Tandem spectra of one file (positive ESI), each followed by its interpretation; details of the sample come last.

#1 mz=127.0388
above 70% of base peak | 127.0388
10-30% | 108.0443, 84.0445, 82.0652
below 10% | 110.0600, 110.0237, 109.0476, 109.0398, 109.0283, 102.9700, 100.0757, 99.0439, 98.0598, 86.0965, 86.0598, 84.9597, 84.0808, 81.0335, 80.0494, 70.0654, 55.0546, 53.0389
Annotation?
Neutral losses: H2O to 109.0283, CH2O2 to 81.0335. Small ions: 109.0283 C6H5O2+, 81.0335 C5H5O+, 53.0389 C4H5+. RT = 8.6 min

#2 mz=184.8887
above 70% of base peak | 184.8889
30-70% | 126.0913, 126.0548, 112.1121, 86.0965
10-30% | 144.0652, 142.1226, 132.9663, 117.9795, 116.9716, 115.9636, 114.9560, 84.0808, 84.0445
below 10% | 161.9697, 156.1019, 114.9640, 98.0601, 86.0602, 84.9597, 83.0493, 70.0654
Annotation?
No confident match or formula. RT = 8.6 min

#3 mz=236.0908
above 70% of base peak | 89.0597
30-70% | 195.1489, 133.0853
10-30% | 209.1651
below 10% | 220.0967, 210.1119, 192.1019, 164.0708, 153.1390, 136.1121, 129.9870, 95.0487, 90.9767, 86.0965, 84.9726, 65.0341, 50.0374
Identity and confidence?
Small ions: 136.1121 C9H14N+, 89.0597 C4H9O2+. RT = 8.6 min

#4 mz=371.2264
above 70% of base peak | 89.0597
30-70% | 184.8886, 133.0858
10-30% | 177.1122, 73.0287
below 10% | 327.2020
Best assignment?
[M+H]+ of C16H34O9, probably Octaethylene glycol, OCCOCCOCCOCCOCCOCCOCCOCCO. Likely class: Organooxygen compounds. Confidence 0.89. RT = 8.6 min.
Chance of each structure for C16H34O9 [M+H]+: Octaethylene glycol, OCCOCCOCCOCCOCCOCCOCCOCCO, p=0.89; not listed, p=0.11
Assigned peaks: 73.0287: C3H5O2+; 89.0597: C4H9O2+ from *CCOCCO; 133.0858: C6H13O3+ from *CCOCCOCCO; 177.1122: C8H17O4+ from *CCOCCOCCOCCO; 327.2020: C14H31O8+

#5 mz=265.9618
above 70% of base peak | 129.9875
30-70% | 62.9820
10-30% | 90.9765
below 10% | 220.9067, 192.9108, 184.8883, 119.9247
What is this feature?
Likely inorganic or metal-containing ion. Confidence 0.80. RT = 8.6 min

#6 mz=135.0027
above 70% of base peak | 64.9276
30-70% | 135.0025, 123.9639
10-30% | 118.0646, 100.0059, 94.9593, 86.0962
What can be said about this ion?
Likely inorganic or metal-containing ion. Confidence 0.80. RT = 8.7 min

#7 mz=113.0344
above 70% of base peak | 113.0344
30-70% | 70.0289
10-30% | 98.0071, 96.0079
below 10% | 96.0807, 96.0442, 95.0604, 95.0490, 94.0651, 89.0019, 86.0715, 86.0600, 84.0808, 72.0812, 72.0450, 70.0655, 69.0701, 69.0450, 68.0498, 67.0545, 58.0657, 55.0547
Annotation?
Tentatively Uracil, O=c1cc[nH]c(=O)[nH]1 (C4H4N2O2, [M+H]+). RT = 8.7 min

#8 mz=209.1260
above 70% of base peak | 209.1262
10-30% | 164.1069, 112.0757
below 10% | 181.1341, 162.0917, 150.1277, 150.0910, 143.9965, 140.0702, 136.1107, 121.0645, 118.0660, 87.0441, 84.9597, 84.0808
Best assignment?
The ion is C9H18N2NaO2+. This ion alone may not settle the call. RT = 8.7 min

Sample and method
Acquired on: Q Exactive
Study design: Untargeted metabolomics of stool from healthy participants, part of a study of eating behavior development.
Method: C18 RP-UHPLC, Q Exactive, positive mode
Run type: blank
Project: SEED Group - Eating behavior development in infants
Tags: Metabolomics
Accession: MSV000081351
